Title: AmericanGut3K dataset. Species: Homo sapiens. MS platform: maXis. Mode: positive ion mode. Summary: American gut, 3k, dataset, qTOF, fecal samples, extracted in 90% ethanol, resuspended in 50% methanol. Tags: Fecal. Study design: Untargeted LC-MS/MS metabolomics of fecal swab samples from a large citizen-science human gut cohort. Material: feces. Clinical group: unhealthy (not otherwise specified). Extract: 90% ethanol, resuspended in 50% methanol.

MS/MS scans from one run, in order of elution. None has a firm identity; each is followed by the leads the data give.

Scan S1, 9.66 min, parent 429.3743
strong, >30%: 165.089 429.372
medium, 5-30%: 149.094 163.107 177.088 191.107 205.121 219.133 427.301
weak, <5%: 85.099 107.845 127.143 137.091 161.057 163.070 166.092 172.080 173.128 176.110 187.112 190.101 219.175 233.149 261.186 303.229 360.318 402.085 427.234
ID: The ion is C29H49O2+. A better scan would help confirm this.

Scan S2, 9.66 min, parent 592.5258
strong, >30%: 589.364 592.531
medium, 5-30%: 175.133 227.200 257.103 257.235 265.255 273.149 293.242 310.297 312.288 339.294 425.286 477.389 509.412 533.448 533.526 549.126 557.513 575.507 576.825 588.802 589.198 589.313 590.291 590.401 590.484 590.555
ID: Ion formula probably C37H70NO4+. A better scan would help confirm this.

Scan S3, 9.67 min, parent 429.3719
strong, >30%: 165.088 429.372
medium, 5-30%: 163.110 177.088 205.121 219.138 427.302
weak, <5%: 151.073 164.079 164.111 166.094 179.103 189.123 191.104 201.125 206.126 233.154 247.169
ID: The ion is C29H49O2+. A better scan would help confirm this.

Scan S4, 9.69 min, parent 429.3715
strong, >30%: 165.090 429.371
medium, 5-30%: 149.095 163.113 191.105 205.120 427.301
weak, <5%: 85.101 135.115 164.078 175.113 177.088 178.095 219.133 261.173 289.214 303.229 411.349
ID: The ion is C29H49O2+. A better scan would help confirm this. (p = 0.95).
Structure candidates for C29H48O2 [M+H]+, most likely first: 27% C=C(C)CCCC(C)CCCC(C)CCCC1(C)CCc2c(C)c(O)c(C)c(C)c2O1; 4% Cc1c(C)c2c(c(C)c1O)CCC(C)(CCCC(C)CCCC(C)CCC1CC1C)O2; 69% other
Peaks: m/z 429.371 C29H49O2+ (precursor); m/z 165.090 C10H13O2+; m/z 149.095 C10H13O+; m/z 85.101 C6H13+

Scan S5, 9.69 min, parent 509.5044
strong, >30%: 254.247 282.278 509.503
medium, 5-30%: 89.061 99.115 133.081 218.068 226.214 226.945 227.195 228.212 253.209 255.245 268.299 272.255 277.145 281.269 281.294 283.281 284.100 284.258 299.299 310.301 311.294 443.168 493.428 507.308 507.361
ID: Ion formula probably C32H65N2O2+. A better scan would help confirm this.

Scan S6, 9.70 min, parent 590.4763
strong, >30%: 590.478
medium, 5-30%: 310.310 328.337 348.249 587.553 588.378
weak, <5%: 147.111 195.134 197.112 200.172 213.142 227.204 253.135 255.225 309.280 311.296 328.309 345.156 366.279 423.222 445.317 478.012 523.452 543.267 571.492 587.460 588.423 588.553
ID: The ion is C34H65NNaO5+. This ion alone may not settle the call.

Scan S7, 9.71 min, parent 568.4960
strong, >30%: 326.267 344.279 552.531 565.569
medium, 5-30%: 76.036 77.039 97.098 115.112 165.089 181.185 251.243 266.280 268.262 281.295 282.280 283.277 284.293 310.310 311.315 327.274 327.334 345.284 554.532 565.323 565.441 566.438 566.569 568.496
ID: [M+H]+ of C34H65NO5; a weak lead is CC(C)CCCCCCCCCCCC(=O)OC(CCCCCCCCCCCC(C)C)CC(=O)NCC(=O)O or something close to it.

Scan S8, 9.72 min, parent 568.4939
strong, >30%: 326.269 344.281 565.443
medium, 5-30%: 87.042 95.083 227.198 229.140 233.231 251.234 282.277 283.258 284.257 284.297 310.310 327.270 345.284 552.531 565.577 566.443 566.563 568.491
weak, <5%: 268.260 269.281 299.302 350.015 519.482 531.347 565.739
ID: The ion is C34H66NO5+. A better scan would help confirm this.

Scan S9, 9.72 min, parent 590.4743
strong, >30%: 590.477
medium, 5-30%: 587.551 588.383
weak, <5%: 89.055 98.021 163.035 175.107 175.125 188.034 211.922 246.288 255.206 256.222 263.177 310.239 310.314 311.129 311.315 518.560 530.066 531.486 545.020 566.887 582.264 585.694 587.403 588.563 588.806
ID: Ion formula probably C36H64NO5+. A better scan would help confirm this.

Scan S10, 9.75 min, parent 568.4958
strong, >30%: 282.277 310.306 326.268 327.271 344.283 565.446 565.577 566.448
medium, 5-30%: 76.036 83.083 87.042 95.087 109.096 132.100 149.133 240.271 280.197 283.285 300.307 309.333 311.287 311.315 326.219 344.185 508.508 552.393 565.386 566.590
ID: Ion formula probably C34H66NO5+. A better scan would help confirm this. Much of the strong signal is not assigned to this ion.

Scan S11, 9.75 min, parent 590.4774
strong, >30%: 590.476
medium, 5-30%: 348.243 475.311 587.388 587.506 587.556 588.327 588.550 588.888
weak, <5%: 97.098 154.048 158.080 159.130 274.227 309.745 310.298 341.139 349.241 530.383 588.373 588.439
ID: Ion formula probably C36H64NO5+. A better scan would help confirm this.

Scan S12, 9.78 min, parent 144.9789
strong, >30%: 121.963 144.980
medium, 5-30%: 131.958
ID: Likely inorganic or metal-containing ion. (p = 0.80)

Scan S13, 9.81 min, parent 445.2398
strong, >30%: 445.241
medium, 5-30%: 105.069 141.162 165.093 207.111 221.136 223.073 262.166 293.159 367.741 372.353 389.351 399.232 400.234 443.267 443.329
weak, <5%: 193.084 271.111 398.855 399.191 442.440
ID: Ion formula probably C27H30FN4O+. A better scan would help confirm this.

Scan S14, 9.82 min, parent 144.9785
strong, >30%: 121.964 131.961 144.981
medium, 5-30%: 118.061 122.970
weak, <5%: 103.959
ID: Likely inorganic or metal-containing ion. (p = 0.80)

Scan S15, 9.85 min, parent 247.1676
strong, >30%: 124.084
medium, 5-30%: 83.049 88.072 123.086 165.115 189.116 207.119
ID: The ion is C12H19N6+. A better scan would help confirm this. Much of the strong signal is not assigned to this ion.

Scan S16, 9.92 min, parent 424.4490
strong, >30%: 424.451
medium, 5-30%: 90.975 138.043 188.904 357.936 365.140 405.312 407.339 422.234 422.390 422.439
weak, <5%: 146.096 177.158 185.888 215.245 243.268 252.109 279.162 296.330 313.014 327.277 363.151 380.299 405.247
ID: Ion formula probably C28H58NO+. A better scan would help confirm this.

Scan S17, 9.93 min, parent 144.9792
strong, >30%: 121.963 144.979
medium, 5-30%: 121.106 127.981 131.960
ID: Likely inorganic or metal-containing ion. A better scan would help confirm this. (p = 0.67)

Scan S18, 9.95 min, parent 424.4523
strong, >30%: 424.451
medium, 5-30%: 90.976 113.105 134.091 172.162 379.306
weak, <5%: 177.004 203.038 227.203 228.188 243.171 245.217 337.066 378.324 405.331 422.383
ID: Ion formula probably C28H58NO+. A better scan would help confirm this.

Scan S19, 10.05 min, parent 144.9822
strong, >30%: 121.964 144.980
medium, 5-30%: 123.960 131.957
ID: Likely inorganic or metal-containing ion. (p = 0.80)
